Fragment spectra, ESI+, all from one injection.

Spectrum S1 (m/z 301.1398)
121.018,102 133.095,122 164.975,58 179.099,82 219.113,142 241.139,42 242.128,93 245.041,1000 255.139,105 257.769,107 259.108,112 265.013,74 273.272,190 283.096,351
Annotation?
Tentative composition C16H22NaO4+. This scan alone may not settle the call. Retention time: 1843 s.

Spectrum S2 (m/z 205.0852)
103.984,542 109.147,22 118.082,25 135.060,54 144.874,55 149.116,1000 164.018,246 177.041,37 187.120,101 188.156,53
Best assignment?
Tentative composition C12H13O3+. This scan alone may not settle the call. Much of the strong signal is not assigned to this ion. Retention time: 1844 s.

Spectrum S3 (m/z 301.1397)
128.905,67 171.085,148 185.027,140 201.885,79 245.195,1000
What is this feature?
Tentative composition C16H22NaO4+. Retention time: 1853 s.

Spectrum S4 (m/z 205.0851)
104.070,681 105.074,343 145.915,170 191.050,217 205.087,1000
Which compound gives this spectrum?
Tentative composition C12H13O3+. This scan alone may not settle the call. Retention time: 1853 s.

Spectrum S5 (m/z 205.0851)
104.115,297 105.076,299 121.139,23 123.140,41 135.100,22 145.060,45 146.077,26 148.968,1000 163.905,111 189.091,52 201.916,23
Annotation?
Tentative composition C12H13O3+. This scan alone may not settle the call. Much of the strong signal is not assigned to this ion. Retention time: 1854 s.

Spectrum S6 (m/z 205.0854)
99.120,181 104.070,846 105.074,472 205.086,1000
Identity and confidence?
Tentative composition C12H13O3+. This scan alone may not settle the call. Retention time: 1862 s.

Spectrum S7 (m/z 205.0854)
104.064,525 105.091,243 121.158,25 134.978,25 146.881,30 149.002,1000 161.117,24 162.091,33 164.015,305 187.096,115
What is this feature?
Tentative composition C12H13O3+. This scan alone may not settle the call. Much of the strong signal is not assigned to this ion. Retention time: 1863 s.

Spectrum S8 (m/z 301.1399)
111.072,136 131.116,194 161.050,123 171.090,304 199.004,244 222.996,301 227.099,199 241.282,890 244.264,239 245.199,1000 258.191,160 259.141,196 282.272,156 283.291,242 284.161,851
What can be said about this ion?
Tentative composition C16H22NaO4+. This scan alone may not settle the call. Retention time: 1872 s.

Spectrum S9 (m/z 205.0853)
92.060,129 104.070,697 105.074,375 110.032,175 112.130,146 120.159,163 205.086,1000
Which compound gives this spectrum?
Tentative composition C12H13O3+. This scan alone may not settle the call. Retention time: 1872 s.

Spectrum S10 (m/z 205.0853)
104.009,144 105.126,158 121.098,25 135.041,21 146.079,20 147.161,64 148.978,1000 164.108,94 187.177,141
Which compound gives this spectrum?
Tentative composition C12H13O3+. This scan alone may not settle the call. Much of the strong signal is not assigned to this ion. Retention time: 1873 s.

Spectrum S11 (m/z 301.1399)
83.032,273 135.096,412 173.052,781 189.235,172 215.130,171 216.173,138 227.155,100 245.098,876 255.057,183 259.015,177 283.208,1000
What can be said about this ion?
Tentative composition C16H22NaO4+. This scan alone may not settle the call. Retention time: 1881 s.

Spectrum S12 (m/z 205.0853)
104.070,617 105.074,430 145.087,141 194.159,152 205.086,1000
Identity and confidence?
Tentative composition C12H13O3+. This scan alone may not settle the call. Retention time: 1881 s.

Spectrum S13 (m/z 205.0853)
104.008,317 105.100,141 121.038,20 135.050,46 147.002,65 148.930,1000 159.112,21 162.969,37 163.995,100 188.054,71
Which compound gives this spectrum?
Tentative composition C12H13O3+. This scan alone may not settle the call. Much of the strong signal is not assigned to this ion. Retention time: 1882 s.

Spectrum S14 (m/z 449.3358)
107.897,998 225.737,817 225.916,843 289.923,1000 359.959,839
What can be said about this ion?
Tentative composition C26H45N2O4+. This scan alone may not settle the call. Retention time: 1888 s.

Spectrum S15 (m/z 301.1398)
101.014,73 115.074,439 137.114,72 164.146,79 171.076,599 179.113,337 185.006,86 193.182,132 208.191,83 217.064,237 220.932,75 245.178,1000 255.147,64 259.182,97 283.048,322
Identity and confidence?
Tentative composition C16H22NaO4+. This scan alone may not settle the call. Retention time: 1891 s.

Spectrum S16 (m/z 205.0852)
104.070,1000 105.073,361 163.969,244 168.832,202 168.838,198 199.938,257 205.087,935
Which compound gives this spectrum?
Tentative composition C12H13O3+. This scan alone may not settle the call. Retention time: 1891 s.

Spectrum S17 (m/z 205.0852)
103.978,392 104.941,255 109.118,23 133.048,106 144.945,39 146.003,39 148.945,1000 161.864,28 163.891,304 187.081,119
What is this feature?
Tentative composition C12H13O3+. This scan alone may not settle the call. Much of the strong signal is not assigned to this ion. Retention time: 1892 s.

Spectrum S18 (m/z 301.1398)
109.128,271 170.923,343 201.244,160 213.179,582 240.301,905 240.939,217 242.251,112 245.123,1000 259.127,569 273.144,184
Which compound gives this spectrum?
Tentative composition C16H22NaO4+. This scan alone may not settle the call. Retention time: 1900 s.

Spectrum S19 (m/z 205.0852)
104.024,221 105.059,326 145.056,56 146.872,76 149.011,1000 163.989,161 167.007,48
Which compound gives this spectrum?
Tentative composition C12H13O3+. This scan alone may not settle the call. Much of the strong signal is not assigned to this ion. Retention time: 1901 s.

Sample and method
Species: Homo sapiens
Acquired on: LTQ Velos ETD
Study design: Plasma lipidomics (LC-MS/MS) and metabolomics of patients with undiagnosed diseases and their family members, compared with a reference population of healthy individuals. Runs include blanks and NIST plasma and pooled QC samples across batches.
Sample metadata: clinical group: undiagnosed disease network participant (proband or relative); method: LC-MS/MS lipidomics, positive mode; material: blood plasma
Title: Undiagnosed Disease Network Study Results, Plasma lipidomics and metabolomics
